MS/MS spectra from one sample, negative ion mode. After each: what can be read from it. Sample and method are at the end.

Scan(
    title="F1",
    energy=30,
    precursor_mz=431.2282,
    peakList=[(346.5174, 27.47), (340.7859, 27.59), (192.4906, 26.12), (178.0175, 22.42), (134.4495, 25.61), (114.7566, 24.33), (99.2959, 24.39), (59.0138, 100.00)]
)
Composition C21H35O9-; not identified further. A better scan would help confirm this. Much of the strong signal is not assigned to this ion. Eluted at 18.9 min.

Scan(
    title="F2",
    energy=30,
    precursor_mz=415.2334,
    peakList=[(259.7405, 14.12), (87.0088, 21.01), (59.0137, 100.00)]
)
Composition C21H35O8-; not identified further. Estimated probability 0.93. The spectrum may be mixed. Eluted at 18.9 min.
Annotated peaks: 59.0137: C2H3O2- | 87.0088: C3H3O3-

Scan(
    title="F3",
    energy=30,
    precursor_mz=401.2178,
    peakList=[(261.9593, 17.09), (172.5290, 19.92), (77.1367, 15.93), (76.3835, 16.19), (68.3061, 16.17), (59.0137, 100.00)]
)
Composition C20H33O8-; not identified further. A better scan would help confirm this. Estimated probability 0.98. The spectrum may be mixed. Eluted at 18.9 min.
Annotated peaks: 59.0137: C2H3O2-

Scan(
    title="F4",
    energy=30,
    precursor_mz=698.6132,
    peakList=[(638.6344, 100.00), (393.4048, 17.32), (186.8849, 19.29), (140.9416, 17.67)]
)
Reads as inorganic or metal-containing ion. Estimated probability 0.65. The spectrum may be mixed. Eluted at 18.9 min.

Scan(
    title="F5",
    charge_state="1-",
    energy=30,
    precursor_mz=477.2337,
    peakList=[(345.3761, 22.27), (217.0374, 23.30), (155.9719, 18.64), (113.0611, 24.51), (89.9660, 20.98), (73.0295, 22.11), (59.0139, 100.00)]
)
Tentative composition C22H37O11-. Estimated probability 0.88. Eluted at 18.9 min.
Annotated peaks: 59.0139: C2H3O2- | 73.0295: C3H5O2- | 113.0611: C6H9O2-

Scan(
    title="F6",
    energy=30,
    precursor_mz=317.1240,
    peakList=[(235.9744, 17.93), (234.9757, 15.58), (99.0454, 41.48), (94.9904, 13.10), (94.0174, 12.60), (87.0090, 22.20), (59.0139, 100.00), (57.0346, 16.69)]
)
Composition C14H21O8-; not identified further. A better scan would help confirm this. Estimated probability 0.93. The spectrum may be mixed. Eluted at 18.9 min.
Annotated peaks: 57.0346: C3H5O- | 59.0139: C2H3O2- | 87.0090: C3H3O3- | 99.0454: C5H7O2-

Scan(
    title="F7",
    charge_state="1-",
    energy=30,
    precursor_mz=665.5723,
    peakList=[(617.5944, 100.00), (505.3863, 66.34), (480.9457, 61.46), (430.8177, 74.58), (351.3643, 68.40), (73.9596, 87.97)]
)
Reads as inorganic or metal-containing ion. Estimated probability 0.65. Eluted at 18.9 min.

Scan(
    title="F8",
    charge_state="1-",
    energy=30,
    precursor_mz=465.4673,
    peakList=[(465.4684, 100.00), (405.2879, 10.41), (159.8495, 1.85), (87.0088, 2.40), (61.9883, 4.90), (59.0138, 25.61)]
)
No formula scored well. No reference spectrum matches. Eluted at 18.9 min.

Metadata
Organism: Caenorhabditis elegans
Instrument: Thermo Orbitrap ID-X Tribrid
Preparation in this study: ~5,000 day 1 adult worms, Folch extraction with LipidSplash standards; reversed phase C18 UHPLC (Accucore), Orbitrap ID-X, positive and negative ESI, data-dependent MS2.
Medium: NGM plates with OP50, 51 mM NaCl
Method: negative mode lipidomics, C18
Material: whole worms (day 1 adults)
Genotype: wild type
Time: day 1 adult
Dataset: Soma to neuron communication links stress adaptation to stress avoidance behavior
